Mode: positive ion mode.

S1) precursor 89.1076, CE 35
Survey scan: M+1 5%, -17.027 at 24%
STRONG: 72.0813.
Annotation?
C4H13N2+; most likely C4H12N2 as [M+H]+. No structure assigned. Likely class: Organonitrogen compounds. RT = 1196 s.
Structure candidates for C4H12N2 [M+H]+, most likely first: Putrescine, NCCCCN 0.38; 1,1-Dimethylethylenediamine, CN(C)CCN 0.03; something else 0.59
Fragment ions: 72.0813 C4H10N+

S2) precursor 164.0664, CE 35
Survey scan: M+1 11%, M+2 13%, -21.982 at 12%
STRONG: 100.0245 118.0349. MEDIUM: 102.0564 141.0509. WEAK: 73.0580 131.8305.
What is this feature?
Reads as magnesium adduct ion (MgC6H10N3O+). RT = 1200 s

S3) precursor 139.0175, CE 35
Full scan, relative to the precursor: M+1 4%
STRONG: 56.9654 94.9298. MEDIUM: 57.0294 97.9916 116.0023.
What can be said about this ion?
Reads as inorganic or metal-containing ion. RT = 1200 s

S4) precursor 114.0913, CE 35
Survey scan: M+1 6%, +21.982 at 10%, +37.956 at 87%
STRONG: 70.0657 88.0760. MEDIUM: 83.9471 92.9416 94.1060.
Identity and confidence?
C6H12NO+; most likely C6H11NO as [M+H]+. No structure assigned. RT = 1203 s.
Structure candidates for C6H13NO2 [M+H-H2O]+, most likely first: 4-(2-Hydroxyethyl)morpholine, OCCN1CCOCC1 0.16; something else 0.84
Fragment ions: 88.0760 C4H10NO+; 70.0657 C4H8N+

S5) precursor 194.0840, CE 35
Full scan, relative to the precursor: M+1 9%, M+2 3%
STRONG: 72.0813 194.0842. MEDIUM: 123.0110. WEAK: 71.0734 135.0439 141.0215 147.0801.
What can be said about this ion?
Tentative composition C7H16NO3S+. RT = 1207 s.
Fragment ions: 194.0842 precursor; 123.0110 C3H7O3S+; 72.0813 C4H10N+

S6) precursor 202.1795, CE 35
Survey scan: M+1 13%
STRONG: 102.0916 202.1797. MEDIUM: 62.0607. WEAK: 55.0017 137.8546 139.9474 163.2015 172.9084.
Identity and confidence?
Likely 4-Hydroxy-1-(2-hydroxyethyl)-2,2,6,6-tetramethylpiperidine, CC1(C)CC(O)CC(C)(C)N1CCO (C11H23NO2, [M+H]+). RT = 1207 s.
Structure candidates for C11H23NO2 [M+H]+, most likely first: 4-Hydroxy-1-(2-hydroxyethyl)-2,2,6,6-tetramethylpiperidine, CC1(C)CC(O)CC(C)(C)N1CCO 0.75; something else 0.25
Fragment ions: 202.1797 precursor; 102.0916 C5H12NO+; 62.0607 C2H8NO+

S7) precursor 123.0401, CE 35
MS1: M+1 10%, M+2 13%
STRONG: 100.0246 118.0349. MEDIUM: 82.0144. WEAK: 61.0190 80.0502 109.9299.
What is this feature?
Reads as magnesium adduct ion (MgC4H7N2O+). RT = 1207 s

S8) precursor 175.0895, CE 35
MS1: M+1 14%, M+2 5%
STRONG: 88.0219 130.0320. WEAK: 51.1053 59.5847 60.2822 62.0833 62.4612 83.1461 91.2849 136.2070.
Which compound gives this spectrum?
[M+H]+ of C7H14N2OS; best candidate, uncertain: N,N-dimethylmorpholine-4-carbothioamide, CN(C)C(=S)N1CCOCC1. This scan alone may not settle the call. RT = 1210 s.
Structure candidates for C7H14N2OS [M+H]+, most likely first: N,N-dimethylmorpholine-4-carbothioamide, CN(C)C(=S)N1CCOCC1 0.55; something else 0.45
Fragment ions: 130.0320 C5H8NOS+; 88.0219 C3H6NS+

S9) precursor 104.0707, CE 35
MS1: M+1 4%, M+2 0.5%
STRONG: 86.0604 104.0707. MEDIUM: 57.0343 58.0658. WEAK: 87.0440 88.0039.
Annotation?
[M+H]+ of C4H9NO2; best candidate, uncertain: 3-aminoisobutanoic acid, CC(CN)C(=O)O. RT = 1214 s.
Structure candidates for C4H9NO2 [M+H]+, most likely first: 3-aminoisobutanoic acid, CC(CN)C(=O)O 0.62; something else 0.38
Fragment ions: 104.0707 precursor; 87.0440 C4H7O2+; 86.0604 C4H8NO+; 58.0658 C3H8N+; 57.0343 C3H5O+

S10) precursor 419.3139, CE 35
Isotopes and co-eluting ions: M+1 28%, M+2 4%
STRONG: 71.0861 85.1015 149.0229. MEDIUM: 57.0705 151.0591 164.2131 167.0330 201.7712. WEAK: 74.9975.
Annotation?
C26H43O4+; most likely C26H42O4 as [M+H]+. No structure assigned. RT = 1214 s.
Structure candidates for C26H42O4 [M+H]+, most likely first: Diisononyl phthalate, CC(C)CCCCCCOC(=O)c1ccccc1C(=O)OCCCCCCC(C)C 0.30; Bis(3,5,5-trimethylhexyl) phthalate, CC(CCOC(=O)c1ccccc1C(=O)OCCC(C)CC(C)(C)C)CC(C)(C)C 0.05; bis(2,4-dimethylheptyl) benzene-1,2-dicarboxylate, CCCC(C)CC(C)COC(=O)c1ccccc1C(=O)OCC(C)CC(C)CCC 0.03; something else 0.62
Fragment ions: 167.0330 C8H7O4+; 149.0229 C8H5O3+; 85.1015 C6H13+; 71.0861 C5H11+; 57.0705 C4H9+

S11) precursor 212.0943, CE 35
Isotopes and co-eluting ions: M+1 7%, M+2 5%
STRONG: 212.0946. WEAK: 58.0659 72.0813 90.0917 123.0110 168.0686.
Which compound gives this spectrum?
Ion formula C7H18NO4S+; adduct and structure open. RT = 1217 s.
Structure candidates for C7H17NO4S [M+H]+, most likely first: C[N+](C)(CCO)CCCS(=O)(=O)[O-] 0.30; something else 0.70
Fragment ions: 212.0946 precursor; 168.0686 C5H14NO3S+; 123.0110 C3H7O3S+; 90.0917 C4H12NO+; 72.0813 C4H10N+; 58.0659 C3H8N+

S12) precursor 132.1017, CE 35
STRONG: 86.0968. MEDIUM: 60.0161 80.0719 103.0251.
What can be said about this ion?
C6H14NO2+; most likely C6H13NO2 as [M+H]+. No structure assigned. The spectrum may be mixed. RT = 1218 s.
Structure candidates for C6H13NO2 [M+H]+, most likely first: Isoleucine, CCC(C)C(N)C(=O)O 0.27; Leucine, CC(C)CC(N)C(=O)O 0.06; something else 0.67
Fragment ions: 86.0968 C5H12N+

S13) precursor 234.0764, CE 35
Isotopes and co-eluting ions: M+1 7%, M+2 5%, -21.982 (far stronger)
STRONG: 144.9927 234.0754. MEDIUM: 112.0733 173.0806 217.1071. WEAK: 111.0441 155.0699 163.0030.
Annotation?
[M+Na]+ of C7H17NO4S; best candidate, uncertain: C[N+](C)(CCO)CCCS(=O)(=O)[O-]. RT = 1220 s.
Structure candidates for C7H17NO4S [M+Na]+, most likely first: C[N+](C)(CCO)CCCS(=O)(=O)[O-] 0.59; something else 0.41
Fragment ions: 234.0754 precursor; 163.0030 C3H8NaO4S+; 144.9927 C3H6NaO3S+; 112.0733 C4H11NNaO+; 111.0441 C6H7O2+

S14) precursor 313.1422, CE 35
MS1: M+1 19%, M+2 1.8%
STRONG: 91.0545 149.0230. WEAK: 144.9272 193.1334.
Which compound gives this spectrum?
Likely Benzyl butyl phthalate, CCCCOC(=O)c1ccccc1C(=O)OCc1ccccc1 or a close isomer (C19H20O4, [M+H]+). RT = 1221 s.
Structure candidates for C19H20O4 [M+H]+, most likely first: Benzyl butyl phthalate, CCCCOC(=O)c1ccccc1C(=O)OCc1ccccc1 0.86; something else 0.14
Fragment ions: 149.0230 C8H5O3+; 91.0545 C7H7+

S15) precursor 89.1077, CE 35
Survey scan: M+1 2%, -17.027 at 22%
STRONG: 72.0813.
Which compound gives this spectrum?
Tentative composition C4H13N2+. RT = 1221 s.
Fragment ions: 72.0813 C4H10N+

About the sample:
Organism: Mus musculus
MS platform: Thermo Q Exactive Orbitrap
This injection: time: embryonic day 15; material: fetal brain; treatment: 13C-glucose infusion of dam for 3 hours; health: normal pregnancy (euglycemic); genotype: wild type dam; chromatography: HILIC; SeQuant ZIC-HILIC (150 x 2.1mm,5um)
Title: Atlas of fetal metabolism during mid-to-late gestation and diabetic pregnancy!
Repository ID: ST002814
